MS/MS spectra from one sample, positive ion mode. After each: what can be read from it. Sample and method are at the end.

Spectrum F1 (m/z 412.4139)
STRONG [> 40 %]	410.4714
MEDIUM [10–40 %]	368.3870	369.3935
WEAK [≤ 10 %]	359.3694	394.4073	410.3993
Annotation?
Best ion formula, uncertain: C26H54NO2+. Some main peaks are unassigned, so the spectrum may be mixed. tR 658 s.

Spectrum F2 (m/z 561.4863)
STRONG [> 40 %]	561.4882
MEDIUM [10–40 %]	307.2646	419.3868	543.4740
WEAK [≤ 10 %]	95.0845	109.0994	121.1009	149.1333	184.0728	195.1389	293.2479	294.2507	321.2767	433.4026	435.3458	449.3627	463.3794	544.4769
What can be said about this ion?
Precursor loses H2O to 543.4740. Small ions: 121.1009 C9H13+, 95.0845 C7H11+. No formula scored well. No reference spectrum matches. tR 444 s.

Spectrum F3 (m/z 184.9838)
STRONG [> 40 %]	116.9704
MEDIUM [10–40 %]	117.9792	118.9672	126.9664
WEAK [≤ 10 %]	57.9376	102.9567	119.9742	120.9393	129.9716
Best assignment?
Likely inorganic or metal-containing ion. Estimated probability 0.80. tR 741 s.

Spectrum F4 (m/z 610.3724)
STRONG [> 40 %]	184.0726 [C5H15NO4P+]	317.2088 [C20H29O3+]
MEDIUM [10–40 %]	318.2116	610.3716 [C29H57NO10P+ precursor]
WEAK [≤ 10 %]	124.9992	185.0777
What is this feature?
Tentatively the lipid PC 21:1;O2 (C29H56NO10P, [M+H]+). Estimated probability 0.85. tR 433 s.

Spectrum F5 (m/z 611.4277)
STRONG [> 40 %]	317.2082 [C18H30NaO3+]
MEDIUM [10–40 %]	184.0733 [C9H12O4+•]	318.2124	320.2547
WEAK [≤ 10 %]	319.2196	321.2432
What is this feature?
Best ion formula, uncertain: C36H60NaO6+. Estimated probability 0.55. tR 437 s.

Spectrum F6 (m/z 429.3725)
STRONG [> 40 %]	165.0905 [C10H13O2+]
MEDIUM [10–40 %]	163.1108 [C11H15O+]	166.0945	177.0920	191.1047	205.1201	429.3720 [C29H49O2+ precursor]
WEAK [≤ 10 %]	95.0859 [C7H11+]	137.0919	149.0923	164.0837	178.0874	187.1110 [C13H15O+]	219.1341	275.1948	427.3581
Which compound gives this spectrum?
The ion is C29H49O2+. Likely class: Prenol lipids. This scan alone may not settle the call. Estimated probability 0.94. tR 571 s.
Structure candidates for C29H48O2 [M+H]+, most likely first: C=C(C)CCCC(C)CCCC(C)CCCC1(C)CCc2c(C)c(O)c(C)c(C)c2O1 (0.30); C=C(C)C(CCC(C)CCCC(C)C)CCC1(C)CCc2c(C)c(O)c(C)c(C)c2O1 (0.03); not listed (0.67)

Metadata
Source given for the study: food metagenome
MS platform: maXis
Extract: ethanol-water (19:1)
Method: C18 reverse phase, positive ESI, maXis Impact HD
Title: GFOP - Food - Plate1-26;28
Accession: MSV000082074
